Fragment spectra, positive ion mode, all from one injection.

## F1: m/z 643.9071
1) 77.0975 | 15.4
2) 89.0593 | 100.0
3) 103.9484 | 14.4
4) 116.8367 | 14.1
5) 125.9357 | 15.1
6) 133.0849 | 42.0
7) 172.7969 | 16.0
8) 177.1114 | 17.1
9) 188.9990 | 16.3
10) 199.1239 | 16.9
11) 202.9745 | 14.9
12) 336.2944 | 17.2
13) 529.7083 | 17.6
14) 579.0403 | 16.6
No formula scored well. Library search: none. The spectrum may be mixed. Observed at 331 s. Collision energy 35.

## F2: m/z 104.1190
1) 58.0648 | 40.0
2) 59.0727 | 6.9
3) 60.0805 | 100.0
Likely formula C4H13N3 ([M+H]+, ion C4H14N3+). The spectrum may be mixed. Observed at 332 s. Collision energy 35.
Peaks:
  58.0648 = C3H8N+
  60.0805 = C3H10N+
Ranked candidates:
  Diethylenetriamine, NCCNCCN as [M+H]+ (13%)
  N"-ethyl-N"-methylmethanetriamine, CCN(C)C(N)N as [M+H]+ (8%)
  N"-propan-2-ylmethanetriamine, CC(C)NC(N)N as [M+H]+ (5%)
  trimethyl-(2-methylhydrazinyl)azanium, CNN[N+](C)(C)C as [M]+ (4%)
  not listed (70%)

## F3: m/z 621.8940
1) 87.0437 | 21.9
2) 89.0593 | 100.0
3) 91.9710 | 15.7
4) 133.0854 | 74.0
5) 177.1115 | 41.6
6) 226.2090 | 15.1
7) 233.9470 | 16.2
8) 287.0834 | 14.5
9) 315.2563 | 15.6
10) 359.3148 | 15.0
No formula scored well. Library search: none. Observed at 332 s. Collision energy 35.

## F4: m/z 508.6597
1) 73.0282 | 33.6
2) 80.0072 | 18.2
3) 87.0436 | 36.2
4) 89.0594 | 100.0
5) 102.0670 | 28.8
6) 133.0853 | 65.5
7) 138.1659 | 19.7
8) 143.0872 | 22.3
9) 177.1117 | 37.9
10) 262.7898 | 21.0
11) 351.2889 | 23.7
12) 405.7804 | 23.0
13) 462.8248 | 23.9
No formula scored well. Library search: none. Observed at 332 s. Collision energy 35.

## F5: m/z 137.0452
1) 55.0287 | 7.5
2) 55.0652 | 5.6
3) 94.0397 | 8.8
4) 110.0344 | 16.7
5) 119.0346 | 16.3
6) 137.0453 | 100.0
Likely formula C5H4N4O ([M+H]+, ion C5H5N4O+). Observed at 332 s. Collision energy 35.
Peaks:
  55.0287 = C2H3N2+
  94.0397 = C4H4N3+
  110.0344 = C4H4N3O+
  119.0346 = C5H3N4+
  137.0453 = C5H5N4O+ precursor
Ranked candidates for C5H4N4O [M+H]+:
  Hypoxanthine, Oc1ncnc2nc[nH]c12 (36%)
  Allopurinol, Oc1ncnc2n[nH]cc12 (21%)
  3-hydroxyimidazo[4,5-b]pyrazine, On1cnc2nccnc21 (4%)
  not listed (39%)

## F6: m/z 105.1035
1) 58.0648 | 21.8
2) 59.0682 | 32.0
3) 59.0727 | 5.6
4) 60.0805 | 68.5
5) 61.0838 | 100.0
No formula scored well. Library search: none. The spectrum may be mixed. Observed at 332 s. Collision energy 35.

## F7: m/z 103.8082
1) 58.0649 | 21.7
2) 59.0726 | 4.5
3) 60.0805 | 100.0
No formula scored well. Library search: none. The spectrum may be mixed. Observed at 332 s. Collision energy 35.

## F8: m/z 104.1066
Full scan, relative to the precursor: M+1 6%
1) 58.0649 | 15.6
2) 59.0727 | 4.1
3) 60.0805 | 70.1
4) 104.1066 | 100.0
[M]+ of C5H14NO; a weak lead is Choline, C[N+](C)(C)CCO or something close to it. Likely class: Organonitrogen compounds. Observed at 333 s. Collision energy 35.
Peaks:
  58.0649 = C3H8N+
  60.0805 = C3H10N+
  104.1066 = C5H14NO+ precursor
Ranked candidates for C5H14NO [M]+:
  Choline, C[N+](C)(C)CCO (47%)
  not listed (53%)

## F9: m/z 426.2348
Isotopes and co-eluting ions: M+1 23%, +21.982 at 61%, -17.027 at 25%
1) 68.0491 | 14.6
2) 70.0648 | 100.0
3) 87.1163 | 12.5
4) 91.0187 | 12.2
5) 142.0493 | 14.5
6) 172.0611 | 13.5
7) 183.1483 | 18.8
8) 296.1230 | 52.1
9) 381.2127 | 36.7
Precursor loses CH3NO to 381.2127. No formula scored well. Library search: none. Observed at 334 s. Collision energy 35.

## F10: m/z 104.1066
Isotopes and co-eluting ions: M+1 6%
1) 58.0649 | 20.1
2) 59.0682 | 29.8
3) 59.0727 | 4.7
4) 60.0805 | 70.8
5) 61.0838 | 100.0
[M]+ of C5H14NO: Choline, C[N+](C)(C)CCO. Much of the strong signal is not assigned to this ion. Observed at 334 s. Collision energy 35.

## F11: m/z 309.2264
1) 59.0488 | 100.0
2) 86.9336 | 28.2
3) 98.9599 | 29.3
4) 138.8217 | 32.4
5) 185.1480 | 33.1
Tentative composition C15H33O6+. This scan alone may not settle the call. Observed at 334 s. Collision energy 35.

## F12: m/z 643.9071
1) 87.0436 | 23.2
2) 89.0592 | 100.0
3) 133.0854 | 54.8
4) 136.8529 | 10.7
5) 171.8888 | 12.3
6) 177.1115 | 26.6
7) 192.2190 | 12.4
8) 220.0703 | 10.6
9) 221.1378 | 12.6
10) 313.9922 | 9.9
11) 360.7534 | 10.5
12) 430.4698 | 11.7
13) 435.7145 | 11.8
No formula scored well. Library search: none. The spectrum may be mixed. Observed at 335 s. Collision energy 35.

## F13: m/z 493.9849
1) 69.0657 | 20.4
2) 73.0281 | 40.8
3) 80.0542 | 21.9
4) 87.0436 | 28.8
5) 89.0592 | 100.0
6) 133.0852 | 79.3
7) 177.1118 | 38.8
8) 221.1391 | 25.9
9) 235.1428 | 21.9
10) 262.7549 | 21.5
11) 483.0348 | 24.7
No formula scored well. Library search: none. The spectrum may be mixed. Observed at 335 s. Collision energy 35.

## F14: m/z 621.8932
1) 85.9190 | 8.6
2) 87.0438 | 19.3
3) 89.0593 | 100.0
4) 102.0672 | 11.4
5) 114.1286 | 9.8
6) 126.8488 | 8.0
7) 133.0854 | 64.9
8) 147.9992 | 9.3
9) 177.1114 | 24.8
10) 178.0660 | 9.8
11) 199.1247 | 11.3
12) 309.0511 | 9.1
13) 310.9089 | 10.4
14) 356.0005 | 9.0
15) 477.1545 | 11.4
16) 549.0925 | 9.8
No formula scored well. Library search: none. The spectrum may be mixed. Observed at 336 s. Collision energy 35.

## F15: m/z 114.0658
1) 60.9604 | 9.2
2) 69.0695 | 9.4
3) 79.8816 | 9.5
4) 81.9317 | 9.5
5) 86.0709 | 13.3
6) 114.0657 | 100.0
Likely formula C4H7N3O ([M+H]+, ion C4H8N3O+). Observed at 336 s. Collision energy 35.

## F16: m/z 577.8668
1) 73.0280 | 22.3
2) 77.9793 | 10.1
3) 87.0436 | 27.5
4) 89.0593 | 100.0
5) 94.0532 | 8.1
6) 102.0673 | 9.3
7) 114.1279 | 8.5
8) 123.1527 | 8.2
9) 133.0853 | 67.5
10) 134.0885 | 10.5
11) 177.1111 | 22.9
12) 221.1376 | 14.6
No formula scored well. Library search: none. The spectrum may be mixed. Observed at 336 s. Collision energy 35.

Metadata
Source: Homo sapiens
Mass spectrometer: Obitrap ID-X Tribrid
Clinical group: deceased body donor
Time: 2-10 days (fresh, pre-placement)
Method: HILIC, positive ESI, metabolomics
Decomposition stage: Fresh
Material: tibial bone
Project: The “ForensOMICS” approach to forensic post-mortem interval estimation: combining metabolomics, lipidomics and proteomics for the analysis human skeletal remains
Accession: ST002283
